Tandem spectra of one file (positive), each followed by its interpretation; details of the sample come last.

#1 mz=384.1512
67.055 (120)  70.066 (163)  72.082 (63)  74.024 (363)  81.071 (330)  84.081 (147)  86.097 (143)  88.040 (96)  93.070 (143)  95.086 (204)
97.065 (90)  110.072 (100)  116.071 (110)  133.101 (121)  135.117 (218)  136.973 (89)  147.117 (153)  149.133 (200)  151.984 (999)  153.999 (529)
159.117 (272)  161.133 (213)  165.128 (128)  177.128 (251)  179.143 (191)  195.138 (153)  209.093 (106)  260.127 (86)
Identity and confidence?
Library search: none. Candidate ion formulas, none certain: C15H22N5O7+ (100% of fragment height). Small ions: 161.133 C12H17+, 159.117 C12H15+, 149.133 C11H17+, 147.117 C11H15+, 135.117 C10H15+, 133.101 C10H13+, 116.071 C5H10NO2+, 110.072 C5H8N3+, 97.065 C6H9O+, 95.086 C7H11+, 93.070 C7H9+, 88.040 C3H6NO2+, 86.097 C5H12N+, 84.081 C5H10N+, 81.071 C6H9+, 74.024 C2H4NO2+, 72.082 C4H10N+, 70.066 C4H8N+, 67.055 C5H7+. Commonly read as 70.066 (proline immonium), though other structures fit. Observed at 9.7 min.

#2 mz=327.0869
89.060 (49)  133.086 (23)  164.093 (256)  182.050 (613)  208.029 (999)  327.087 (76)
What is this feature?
Tentatively CSc1nc(NC(=O)NC(C(=O)O)C(C)O)c2[nH]cnc2n1 (C11H14N6O4S, [M+H]+). Observed at 9.7 min.
Assigned peaks: m/z 327.087 C11H15N6O4S+ (precursor) | m/z 208.029 C7H6N5OS+ | m/z 89.060 C4H9O2+
Structure candidates for C11H14N6O4S [M+H]+, most likely first: CSc1nc(NC(=O)NC(C(=O)O)C(C)O)c2[nH]cnc2n1, p=56% | none of these, p=44%

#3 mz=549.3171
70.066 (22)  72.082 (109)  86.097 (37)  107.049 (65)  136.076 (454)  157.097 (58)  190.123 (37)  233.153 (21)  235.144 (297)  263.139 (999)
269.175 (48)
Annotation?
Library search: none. Candidate ion formulas, none certain: C29H45N2O8+ (98% of fragment height). Small ions: 72.082 C4H10N+. Observed at 9.7 min.

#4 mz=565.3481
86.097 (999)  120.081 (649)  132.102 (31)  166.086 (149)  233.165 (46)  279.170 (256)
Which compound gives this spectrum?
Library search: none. Candidate ion formulas, none certain: C30H49N2O8+ (96% of fragment height). Small ions: 120.081 C8H10N+, 86.097 C5H12N+. Commonly read as 120.081 (phenylalanine immonium), 86.097 (leucine or isoleucine immonium), though other structures fit. Observed at 9.7 min.

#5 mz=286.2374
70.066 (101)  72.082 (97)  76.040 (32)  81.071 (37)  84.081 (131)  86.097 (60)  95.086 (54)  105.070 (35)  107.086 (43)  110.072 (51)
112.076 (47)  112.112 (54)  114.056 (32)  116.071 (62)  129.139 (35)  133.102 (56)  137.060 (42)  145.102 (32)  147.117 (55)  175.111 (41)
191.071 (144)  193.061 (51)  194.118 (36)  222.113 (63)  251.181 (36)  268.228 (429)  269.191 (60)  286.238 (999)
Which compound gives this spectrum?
Likely formula C16H31NO3 ([M+H]+, ion C16H32NO3+). Observed at 9.7 min.
Assigned peaks: m/z 286.238 C16H32NO3+ (precursor) | m/z 268.228 C16H30NO2+ (H2O lost) | m/z 147.117 C11H15+ | m/z 145.102 C11H13+ | m/z 137.060 C8H9O2+ | m/z 133.102 C10H13+ | m/z 116.071 C5H10NO2+ | m/z 114.056 C5H8NO2+ | m/z 112.112 C7H14N+ | m/z 112.076 C6H10NO+ | m/z 107.086 C8H11+ | m/z 105.070 C8H9+ | m/z 95.086 C7H11+ | m/z 86.097 C5H12N+ | m/z 84.081 C5H10N+ | m/z 81.071 C6H9+ | m/z 76.040 C2H6NO2+ | m/z 72.082 C4H10N+ | m/z 70.066 C4H8N+

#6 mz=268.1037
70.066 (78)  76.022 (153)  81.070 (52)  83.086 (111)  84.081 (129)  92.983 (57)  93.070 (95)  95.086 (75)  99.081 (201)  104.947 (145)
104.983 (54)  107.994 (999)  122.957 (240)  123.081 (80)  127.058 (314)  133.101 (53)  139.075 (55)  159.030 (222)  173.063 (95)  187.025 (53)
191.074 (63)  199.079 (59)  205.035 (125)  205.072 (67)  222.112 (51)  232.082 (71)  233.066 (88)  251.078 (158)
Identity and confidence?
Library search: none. Candidate ion formulas, none certain: C10H22NO3S2+ (97% of fragment height). Losses from the precursor: NH3 to 251.078. Small ions: 133.101 C10H13+, 70.066 C4H8N+. Observed at 9.7 min.

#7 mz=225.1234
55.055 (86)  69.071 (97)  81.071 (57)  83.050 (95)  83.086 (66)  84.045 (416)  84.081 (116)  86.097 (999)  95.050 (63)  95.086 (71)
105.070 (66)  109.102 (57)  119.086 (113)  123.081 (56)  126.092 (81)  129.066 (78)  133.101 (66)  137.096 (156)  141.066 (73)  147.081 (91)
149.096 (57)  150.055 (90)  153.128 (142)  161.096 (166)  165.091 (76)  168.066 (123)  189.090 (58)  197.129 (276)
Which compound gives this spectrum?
Tentative composition C11H17N2O3+. Observed at 9.5 min.
Assigned peaks: m/z 197.129 C10H17N2O2+ (CO lost) | m/z 168.066 C8H10NO3+ (C3H7N lost) | m/z 165.091 C10H13O2+ (CH4N2O lost) | m/z 153.128 C10H17O+ (CN2O2 lost) | m/z 150.055 C8H8NO2+ (C3H9NO lost) | m/z 149.096 C10H13O+ (CH4N2O2 lost) | m/z 147.081 C10H11O+ (CH6N2O2 lost) | m/z 141.066 C6H9N2O2+ (C5H8O lost) | m/z 137.096 C9H13O+ (C2H4N2O2 lost) | m/z 133.101 C10H13+ (CH4N2O3 lost) | m/z 129.066 C5H9N2O2+ (C6H8O lost) | m/z 126.092 C7H12NO+ (C4H5NO2 lost) | m/z 123.081 C8H11O+ | m/z 119.086 C9H11+ | m/z 109.102 C8H13+ | m/z 105.070 C8H9+ | m/z 95.086 C7H11+ | m/z 95.050 C6H7O+ | m/z 86.097 C5H12N+ | m/z 84.081 C5H10N+ | m/z 84.045 C4H6NO+ | m/z 83.086 C6H11+ | m/z 83.050 C5H7O+ | m/z 81.071 C6H9+ | m/z 69.071 C5H9+ | m/z 55.055 C4H7+

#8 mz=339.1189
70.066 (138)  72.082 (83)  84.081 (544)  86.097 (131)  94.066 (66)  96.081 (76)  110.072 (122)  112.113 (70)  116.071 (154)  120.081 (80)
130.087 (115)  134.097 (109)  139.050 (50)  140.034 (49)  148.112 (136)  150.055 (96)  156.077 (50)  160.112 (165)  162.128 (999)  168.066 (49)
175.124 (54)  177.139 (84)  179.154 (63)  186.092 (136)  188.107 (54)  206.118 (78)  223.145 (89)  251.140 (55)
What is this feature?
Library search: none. Candidate ion formulas, none certain: C15H19N2O7+ (95% of fragment height). If right, neutral C15H18N2O7, [M+H]+. Assuming C15H19N2O7+: peaks explained: 251.140 C13H19N2O3+, 223.145 C12H19N2O2+, 206.118 C12H16NO2+, 188.107 C12H14NO+, 186.092 C12H12NO+, 177.139 C11H17N2+, 175.124 C11H15N2+, 168.066 C8H10NO3+, 162.128 C11H16N+, 160.112 C11H14N+, 150.055 C8H8NO2+, 148.112 C10H14N+, 140.034 C6H6NO3+, 139.050 C6H7N2O2+, 134.097 C9H12N+, 130.087 C6H12NO2+, 120.081 C8H10N+, 116.071 C5H10NO2+, 112.113 C7H14N+, 96.081 C6H10N+, 94.066 C6H8N+, 86.097 C5H12N+, 84.081 C5H10N+, 72.082 C4H10N+, 70.066 C4H8N+. Observed at 9.6 min.

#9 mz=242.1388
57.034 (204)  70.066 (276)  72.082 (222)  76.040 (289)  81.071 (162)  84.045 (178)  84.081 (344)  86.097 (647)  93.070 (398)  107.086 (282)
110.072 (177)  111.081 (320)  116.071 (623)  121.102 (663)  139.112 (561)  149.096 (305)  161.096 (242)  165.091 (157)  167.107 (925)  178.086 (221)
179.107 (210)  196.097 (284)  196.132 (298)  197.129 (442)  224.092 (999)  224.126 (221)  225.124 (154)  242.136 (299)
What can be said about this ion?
Tentative composition C12H20NO4+. Another ion of the same compound would help confirm this. Observed at 9.6 min.
Assigned peaks: m/z 196.097 C10H14NO3+ (C2H6O lost) | m/z 179.107 C11H15O2+ (CH5NO2 lost) | m/z 167.107 C10H15O2+ (C2H5NO2 lost) | m/z 165.091 C10H13O2+ (C2H7NO2 lost) | m/z 161.096 C11H13O+ (CH7NO3 lost) | m/z 149.096 C10H13O+ (C2H7NO3 lost) | m/z 139.112 C9H15O+ | m/z 121.102 C9H13+ | m/z 111.081 C7H11O+ | m/z 107.086 C8H11+ | m/z 93.070 C7H9+ | m/z 81.071 C6H9+ | m/z 57.034 C3H5O+

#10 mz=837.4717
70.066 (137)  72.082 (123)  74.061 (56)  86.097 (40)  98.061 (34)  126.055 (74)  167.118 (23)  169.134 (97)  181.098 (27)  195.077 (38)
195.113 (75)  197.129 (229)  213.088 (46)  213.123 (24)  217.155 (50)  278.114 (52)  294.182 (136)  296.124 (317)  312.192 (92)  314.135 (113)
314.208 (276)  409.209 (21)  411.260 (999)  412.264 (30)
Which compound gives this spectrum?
Tentative composition C39H65N8O12+. Observed at 9.7 min.
Assigned peaks: m/z 314.208 C15H28N3O4+ | m/z 314.135 C13H20N3O6+ | m/z 312.192 C15H26N3O4+ | m/z 296.124 C13H18N3O5+ | m/z 294.182 C15H24N3O3+ | m/z 278.114 C13H16N3O4+ | m/z 217.155 C10H21N2O3+ | m/z 213.088 C9H13N2O4+ | m/z 197.129 C10H17N2O2+ | m/z 195.113 C10H15N2O2+ | m/z 169.134 C9H17N2O+ | m/z 126.055 C6H8NO2+ | m/z 74.061 C3H8NO+ | m/z 72.082 C4H10N+ | m/z 70.066 C4H8N+

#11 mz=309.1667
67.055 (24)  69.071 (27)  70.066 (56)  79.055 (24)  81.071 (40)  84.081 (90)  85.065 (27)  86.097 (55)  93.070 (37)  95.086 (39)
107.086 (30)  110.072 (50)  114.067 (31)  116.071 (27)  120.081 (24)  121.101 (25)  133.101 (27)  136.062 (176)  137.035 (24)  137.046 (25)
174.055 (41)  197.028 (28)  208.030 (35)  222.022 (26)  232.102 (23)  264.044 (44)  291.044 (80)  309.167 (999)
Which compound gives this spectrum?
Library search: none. No confident formula. Small ions: 133.101 C10H13+, 121.101 C9H13+, 116.071 C5H10NO2+, 114.067 C4H8N3O+, 107.086 C8H11+, 95.086 C7H11+, 93.070 C7H9+, 86.097 C5H12N+, 85.065 C5H9O+, 84.081 C5H10N+, 81.071 C6H9+, 79.055 C6H7+, 70.066 C4H8N+, 69.071 C5H9+, 67.055 C5H7+. Commonly read as 86.097 (leucine or isoleucine immonium), 84.081 (lysine or pipecolate immonium), 70.066 (proline immonium), though other structures fit. Observed at 9.8 min.

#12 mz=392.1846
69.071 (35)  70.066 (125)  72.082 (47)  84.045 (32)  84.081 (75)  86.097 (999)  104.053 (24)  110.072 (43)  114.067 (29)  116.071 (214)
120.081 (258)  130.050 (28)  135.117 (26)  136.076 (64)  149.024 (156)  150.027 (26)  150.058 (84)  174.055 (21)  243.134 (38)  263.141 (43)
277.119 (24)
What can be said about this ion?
Tentative composition C16H30N3O6S+. Observed at 9.5 min.
Assigned peaks: m/z 263.141 C14H19N2O3+ | m/z 150.058 C5H12NO2S+ | m/z 149.024 C8H5O3+ | m/z 136.076 C8H10NO+ | m/z 120.081 C8H10N+ | m/z 116.071 C5H10NO2+ | m/z 110.072 C5H8N3+ | m/z 86.097 C5H12N+ | m/z 84.081 C5H10N+ | m/z 72.082 C4H10N+ | m/z 70.066 C4H8N+

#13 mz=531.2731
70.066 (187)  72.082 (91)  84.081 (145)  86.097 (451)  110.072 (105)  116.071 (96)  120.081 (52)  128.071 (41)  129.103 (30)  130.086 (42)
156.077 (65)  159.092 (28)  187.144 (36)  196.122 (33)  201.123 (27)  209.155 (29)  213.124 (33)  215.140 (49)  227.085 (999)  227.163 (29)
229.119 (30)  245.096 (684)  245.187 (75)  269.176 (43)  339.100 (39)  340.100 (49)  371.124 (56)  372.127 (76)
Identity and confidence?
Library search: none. No confident formula. Small ions: 156.077 C6H10N3O2+, 120.081 C8H10N+, 116.071 C5H10NO2+, 86.097 C5H12N+, 84.081 C5H10N+, 72.082 C4H10N+, 70.066 C4H8N+. Commonly read as 86.097 (leucine or isoleucine immonium), 70.066 (proline immonium), though other structures fit. Observed at 9.8 min.

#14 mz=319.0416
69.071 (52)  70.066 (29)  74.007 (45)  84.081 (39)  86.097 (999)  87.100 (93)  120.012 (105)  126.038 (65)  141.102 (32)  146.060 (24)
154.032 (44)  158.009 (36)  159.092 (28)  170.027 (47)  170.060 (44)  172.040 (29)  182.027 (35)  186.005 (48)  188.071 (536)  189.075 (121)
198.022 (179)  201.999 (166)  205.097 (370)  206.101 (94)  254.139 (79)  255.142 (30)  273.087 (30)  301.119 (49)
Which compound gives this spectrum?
Likely formula C11H14N2O5S2 ([M+H]+, ion C11H15N2O5S2+). Observed at 9.6 min.
Assigned peaks: m/z 205.097 C11H13N2O2+ | m/z 201.999 C7H8NO2S2+ | m/z 198.022 C8H8NO3S+ | m/z 186.005 C7H8NOS2+ | m/z 170.060 C11H8NO+ | m/z 170.027 C7H8NO2S+ | m/z 154.032 C7H8NOS+ | m/z 126.038 C6H8NS+ | m/z 120.012 C3H6NO2S+ | m/z 86.097 C5H12N+ | m/z 74.007 C2H4NS+ | m/z 69.071 C5H9+

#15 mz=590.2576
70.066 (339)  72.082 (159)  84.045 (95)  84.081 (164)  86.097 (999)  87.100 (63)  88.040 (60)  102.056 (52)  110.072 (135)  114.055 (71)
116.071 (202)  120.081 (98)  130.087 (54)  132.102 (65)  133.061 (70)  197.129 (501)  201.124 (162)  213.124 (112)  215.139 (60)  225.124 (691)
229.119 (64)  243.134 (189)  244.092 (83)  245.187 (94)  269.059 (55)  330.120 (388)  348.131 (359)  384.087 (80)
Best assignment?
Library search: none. No confident formula. Small ions: 120.081 C8H10N+, 116.071 C5H10NO2+, 114.055 C5H8NO2+, 102.056 C4H8NO2+, 88.040 C3H6NO2+, 86.097 C5H12N+, 84.081 C5H10N+, 84.045 C4H6NO+, 72.082 C4H10N+, 70.066 C4H8N+. Commonly read as 84.081 (lysine or pipecolate immonium), 70.066 (proline immonium), though other structures fit. Observed at 9.5 min.

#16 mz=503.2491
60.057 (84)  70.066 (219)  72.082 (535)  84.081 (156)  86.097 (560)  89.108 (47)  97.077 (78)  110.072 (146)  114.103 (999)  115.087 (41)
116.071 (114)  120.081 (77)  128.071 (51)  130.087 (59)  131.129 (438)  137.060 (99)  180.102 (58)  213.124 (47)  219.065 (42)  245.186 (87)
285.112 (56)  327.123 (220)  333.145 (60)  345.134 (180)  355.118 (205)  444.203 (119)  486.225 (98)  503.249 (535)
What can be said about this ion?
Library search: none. Candidate ion formulas, none certain: C25H35N4O7+ (100% of fragment height). Small ions: 131.129 C5H15N4+, 120.081 C8H10N+, 116.071 C5H10NO2+, 114.103 C5H12N3+, 97.077 C5H9N2+, 86.097 C5H12N+, 84.081 C5H10N+, 72.082 C4H10N+, 70.066 C4H8N+. Commonly read as 86.097 (leucine or isoleucine immonium), 84.081 (lysine or pipecolate immonium), 70.066 (proline immonium), though other structures fit. Observed at 9.6 min.

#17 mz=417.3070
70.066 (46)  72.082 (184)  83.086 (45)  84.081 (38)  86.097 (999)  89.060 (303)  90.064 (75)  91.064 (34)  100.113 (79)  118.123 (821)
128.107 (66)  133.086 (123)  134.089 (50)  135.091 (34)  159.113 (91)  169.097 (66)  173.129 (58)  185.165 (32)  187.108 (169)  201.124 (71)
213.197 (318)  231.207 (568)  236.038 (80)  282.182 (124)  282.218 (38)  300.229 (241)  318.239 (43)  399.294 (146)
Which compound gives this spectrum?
Likely formula C20H40N4O5 ([M+H]+, ion C20H41N4O5+). Class: Polypeptides. Observed at 9.6 min.
Assigned peaks: m/z 318.239 C15H32N3O4+ (C5H9NO lost) | m/z 300.229 C15H30N3O3+ | m/z 231.207 C12H27N2O2+ | m/z 213.197 C12H25N2O+ | m/z 201.124 C9H17N2O3+ | m/z 187.108 C8H15N2O3+ | m/z 173.129 C8H17N2O2+ | m/z 169.097 C8H13N2O2+ | m/z 159.113 C7H15N2O2+ | m/z 128.107 C7H14NO+ | m/z 118.123 C6H16NO+ | m/z 100.113 C6H14N+ | m/z 86.097 C5H12N+ | m/z 83.086 C6H11+ | m/z 72.082 C4H10N+ | m/z 70.066 C4H8N+

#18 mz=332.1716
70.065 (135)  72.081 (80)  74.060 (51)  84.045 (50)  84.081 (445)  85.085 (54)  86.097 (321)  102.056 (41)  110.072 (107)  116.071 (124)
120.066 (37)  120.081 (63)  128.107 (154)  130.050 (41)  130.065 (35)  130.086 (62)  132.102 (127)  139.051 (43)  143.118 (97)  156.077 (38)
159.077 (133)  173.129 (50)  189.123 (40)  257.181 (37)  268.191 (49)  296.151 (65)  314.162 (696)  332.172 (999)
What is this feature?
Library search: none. Candidate ion formulas, none certain: C15H26NO7+ (76% of fragment height); C16H22N5O3+ (93% of fragment height). If right, neutral C15H25NO7, [M+H]+. Assuming C15H26NO7+: main product ions: 314.162 C15H24NO6+, 296.151 C15H22NO5+, 132.102 C6H14NO2+, 130.086 C6H12NO2+, 130.065 C9H8N+, 130.050 C5H8NO3+, 128.107 C7H14NO+, 120.081 C8H10N+, 120.066 C4H10NO3+, 116.071 C5H10NO2+, 102.056 C4H8NO2+, 86.097 C5H12N+, 84.081 C5H10N+, 84.045 C4H6NO+, 74.060 C3H8NO+, 72.081 C4H10N+, 70.065 C4H8N+. Losses from the precursor: H2O to 314.162. Observed at 9.6 min.

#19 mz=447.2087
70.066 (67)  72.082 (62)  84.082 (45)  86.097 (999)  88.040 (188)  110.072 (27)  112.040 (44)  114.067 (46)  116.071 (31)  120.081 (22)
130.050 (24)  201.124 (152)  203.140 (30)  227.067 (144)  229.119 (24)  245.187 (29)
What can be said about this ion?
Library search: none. Candidate ion formulas, none certain: C18H31N4O9+ (97% of fragment height). Small ions: 88.040 C3H6NO2+, 86.097 C5H12N+, 72.082 C4H10N+, 70.066 C4H8N+. Commonly read as 86.097 (leucine or isoleucine immonium), though other structures fit. Observed at 9.5 min.

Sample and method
Sample origin: Mus musculus
MS platform: Q-Exactive
Study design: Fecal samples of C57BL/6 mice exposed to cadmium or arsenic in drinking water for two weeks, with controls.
This injection: material: feces; time: 2 weeks exposure; method: nanoLC Q-Exactive positive DDA; strain: C57BL/6; medium: drinking water
Study: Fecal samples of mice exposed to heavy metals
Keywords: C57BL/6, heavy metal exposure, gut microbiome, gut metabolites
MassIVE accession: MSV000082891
